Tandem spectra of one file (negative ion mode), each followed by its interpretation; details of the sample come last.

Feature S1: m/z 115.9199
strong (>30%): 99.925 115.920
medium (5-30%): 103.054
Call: Reads as inorganic or metal-containing ion. A better scan would help confirm this. The spectrum may be mixed. Elutes at 3.7 min. Energy setting: 57.

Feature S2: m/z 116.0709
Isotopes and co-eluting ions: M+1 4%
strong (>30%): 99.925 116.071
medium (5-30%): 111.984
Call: Composition C5H10NO2-; not identified further. A better scan would help confirm this. Elutes at 3.7 min. Energy setting: 57.

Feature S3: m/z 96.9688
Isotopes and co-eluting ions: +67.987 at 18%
strong (>30%): 78.958 [CClO2- (H2O lost)]
medium (5-30%): 96.969 [precursor]
Call: Best ion formula, uncertain: CH2ClO3-. A better scan would help confirm this. Elutes at 3.6 min. Energy setting: 57.

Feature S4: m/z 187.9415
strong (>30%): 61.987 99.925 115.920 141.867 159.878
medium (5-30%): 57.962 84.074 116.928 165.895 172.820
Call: Reads as inorganic or metal-containing ion. Elutes at 3.6 min. Energy setting: 57.

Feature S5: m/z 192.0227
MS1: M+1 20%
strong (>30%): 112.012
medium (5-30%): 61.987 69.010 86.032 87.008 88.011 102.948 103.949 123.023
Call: Composition C6H7O7-; not identified further. What was isolated is the M+1 isotope of that ion. Elutes at 3.6 min. Energy setting: 57.

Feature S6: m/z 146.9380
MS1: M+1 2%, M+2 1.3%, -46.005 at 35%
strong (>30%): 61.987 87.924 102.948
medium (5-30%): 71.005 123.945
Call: Reads as inorganic or metal-containing ion. Elutes at 3.6 min. Energy setting: 57.

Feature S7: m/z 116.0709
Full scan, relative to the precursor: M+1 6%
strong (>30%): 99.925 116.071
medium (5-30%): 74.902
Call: Best ion formula, uncertain: C5H10NO2-. A better scan would help confirm this. Elutes at 3.6 min. Energy setting: 57.

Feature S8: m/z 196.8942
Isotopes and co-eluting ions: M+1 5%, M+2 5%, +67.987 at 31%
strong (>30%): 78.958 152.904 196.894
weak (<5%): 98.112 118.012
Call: Reads as inorganic or metal-containing ion. Elutes at 3.7 min. Energy setting: 57.

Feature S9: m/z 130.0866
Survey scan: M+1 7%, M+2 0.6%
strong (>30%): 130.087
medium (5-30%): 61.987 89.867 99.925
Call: Best ion formula, uncertain: C6H12NO2-. Elutes at 3.6 min. Energy setting: 57.

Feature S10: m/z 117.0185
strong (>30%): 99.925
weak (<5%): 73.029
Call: Composition C4H5O4-; not identified further. The spectrum may be mixed. Elutes at 3.7 min. Energy setting: 57.

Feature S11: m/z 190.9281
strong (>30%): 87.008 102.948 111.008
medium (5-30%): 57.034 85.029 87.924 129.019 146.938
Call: Reads as inorganic or metal-containing ion. A better scan would help confirm this. The spectrum may be mixed. Elutes at 3.6 min. Energy setting: 57.

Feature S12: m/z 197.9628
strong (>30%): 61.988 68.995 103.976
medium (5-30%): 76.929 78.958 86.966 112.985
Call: Reads as salt cluster ion (C2NO5F3Na-). Elutes at 3.7 min. Energy setting: 57.

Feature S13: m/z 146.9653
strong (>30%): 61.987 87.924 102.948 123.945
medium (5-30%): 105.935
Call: Reads as inorganic or metal-containing ion. The spectrum may be mixed. Elutes at 3.6 min. Energy setting: 57.

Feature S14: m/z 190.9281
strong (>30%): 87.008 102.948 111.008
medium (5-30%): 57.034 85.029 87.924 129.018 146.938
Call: Reads as inorganic or metal-containing ion. A better scan would help confirm this. The spectrum may be mixed. Elutes at 3.7 min. Energy setting: 57.

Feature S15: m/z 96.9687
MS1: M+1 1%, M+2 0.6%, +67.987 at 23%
strong (>30%): 78.958 [CClO2- (H2O lost)]
medium (5-30%): 96.969 [precursor]
Call: Best ion formula, uncertain: CH2ClO3-. A better scan would help confirm this. Elutes at 3.8 min. Energy setting: 57.

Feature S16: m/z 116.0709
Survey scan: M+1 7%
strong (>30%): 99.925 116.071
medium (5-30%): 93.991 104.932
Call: Best ion formula, uncertain: C5H10NO2-. Elutes at 3.6 min. Energy setting: 57.

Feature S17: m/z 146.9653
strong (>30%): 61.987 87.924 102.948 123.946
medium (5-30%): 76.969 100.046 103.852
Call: Reads as inorganic or metal-containing ion. The spectrum may be mixed. Elutes at 3.7 min. Energy setting: 57.

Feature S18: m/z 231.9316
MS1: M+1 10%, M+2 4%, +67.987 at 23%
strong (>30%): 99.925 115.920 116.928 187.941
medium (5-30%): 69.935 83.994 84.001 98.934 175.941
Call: Reads as inorganic or metal-containing ion. Elutes at 3.7 min. Energy setting: 57.

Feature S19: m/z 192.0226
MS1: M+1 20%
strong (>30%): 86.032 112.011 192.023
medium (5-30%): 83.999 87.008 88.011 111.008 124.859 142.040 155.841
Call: Best ion formula, uncertain: C6H7O7-. What was isolated is the M+1 isotope of that ion. Elutes at 3.6 min. Energy setting: 57.

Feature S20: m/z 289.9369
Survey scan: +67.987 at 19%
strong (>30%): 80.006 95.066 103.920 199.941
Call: Reads as inorganic or metal-containing ion. A better scan would help confirm this. Elutes at 3.7 min. Energy setting: 57.

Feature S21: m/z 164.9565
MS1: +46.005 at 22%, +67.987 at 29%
strong (>30%): 78.958 [CClO2- (CH3NaO3 lost)] 96.969 [CH2ClO3- (CHNaO2 lost)]
medium (5-30%): 63.089 126.047
Call: Best ion formula, uncertain: C2H3ClNaO5-. Another ion of the same compound would help confirm this. Elutes at 3.6 min. Energy setting: 57.

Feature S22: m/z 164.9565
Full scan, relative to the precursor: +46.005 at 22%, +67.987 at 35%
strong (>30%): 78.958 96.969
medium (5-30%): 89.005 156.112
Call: Reads as inorganic or metal-containing ion. Elutes at 3.7 min. Energy setting: 57.

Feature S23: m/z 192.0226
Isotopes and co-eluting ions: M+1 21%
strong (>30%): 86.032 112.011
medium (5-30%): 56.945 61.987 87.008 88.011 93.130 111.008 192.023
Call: Best ion formula, uncertain: C6H7O7-. What was isolated is the M+1 isotope of that ion. Elutes at 3.7 min. Energy setting: 57.

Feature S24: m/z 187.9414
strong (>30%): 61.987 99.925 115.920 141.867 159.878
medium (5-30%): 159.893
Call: Reads as inorganic or metal-containing ion. A better scan would help confirm this. Elutes at 3.6 min. Energy setting: 57.

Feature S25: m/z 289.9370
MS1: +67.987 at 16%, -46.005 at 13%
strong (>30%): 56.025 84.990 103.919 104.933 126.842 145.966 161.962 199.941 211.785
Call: Reads as inorganic or metal-containing ion. Elutes at 3.5 min. Energy setting: 57.

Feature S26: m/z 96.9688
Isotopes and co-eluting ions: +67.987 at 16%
strong (>30%): 78.958 [CClO2- (H2O lost)]
medium (5-30%): 96.969 [precursor]
Call: Best ion formula, uncertain: CH2ClO3-. A better scan would help confirm this. Elutes at 3.6 min. Energy setting: 57.

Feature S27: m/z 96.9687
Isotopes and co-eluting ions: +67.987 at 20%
strong (>30%): 78.958 [CClO2- (H2O lost)]
medium (5-30%): 96.969 [precursor]
Call: Best ion formula, uncertain: CH2ClO3-. A better scan would help confirm this. Elutes at 3.7 min. Energy setting: 57.

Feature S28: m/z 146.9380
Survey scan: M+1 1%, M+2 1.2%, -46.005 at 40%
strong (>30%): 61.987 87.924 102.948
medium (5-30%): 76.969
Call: Reads as inorganic or metal-containing ion. Elutes at 3.7 min. Energy setting: 57.

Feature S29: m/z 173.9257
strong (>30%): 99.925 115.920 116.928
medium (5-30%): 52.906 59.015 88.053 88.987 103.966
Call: Reads as metal adduct ion. Elutes at 3.6 min. Energy setting: 57.

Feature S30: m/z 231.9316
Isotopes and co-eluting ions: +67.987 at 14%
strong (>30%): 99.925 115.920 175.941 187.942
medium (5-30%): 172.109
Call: Reads as inorganic or metal-containing ion. Elutes at 3.7 min. Energy setting: 57.

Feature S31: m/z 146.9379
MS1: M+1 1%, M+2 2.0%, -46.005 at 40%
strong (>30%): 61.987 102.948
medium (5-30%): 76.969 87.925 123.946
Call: Reads as inorganic or metal-containing ion. Elutes at 3.8 min. Energy setting: 57.

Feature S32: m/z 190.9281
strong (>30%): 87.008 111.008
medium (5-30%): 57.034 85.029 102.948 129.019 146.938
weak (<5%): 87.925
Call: Reads as inorganic or metal-containing ion. A better scan would help confirm this. The spectrum may be mixed. Elutes at 3.7 min. Energy setting: 57.

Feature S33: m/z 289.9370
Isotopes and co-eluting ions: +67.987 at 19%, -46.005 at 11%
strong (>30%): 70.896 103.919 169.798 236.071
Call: Reads as inorganic or metal-containing ion. Elutes at 3.6 min. Energy setting: 57.

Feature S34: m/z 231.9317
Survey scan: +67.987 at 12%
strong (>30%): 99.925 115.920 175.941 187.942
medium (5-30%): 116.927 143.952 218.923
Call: Reads as inorganic or metal-containing ion. Elutes at 3.6 min. Energy setting: 57.

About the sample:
MS platform: Thermo Q Exactive HF hybrid Orbitrap
Study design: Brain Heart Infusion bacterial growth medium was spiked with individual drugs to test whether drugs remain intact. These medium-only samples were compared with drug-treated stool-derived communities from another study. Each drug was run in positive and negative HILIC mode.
Sample metadata: dose: 20 µM; medium: Brain Heart Infusion; treatment: Buflomedilhydrochloride; run type: medium control; material: bacterial growth medium
Title: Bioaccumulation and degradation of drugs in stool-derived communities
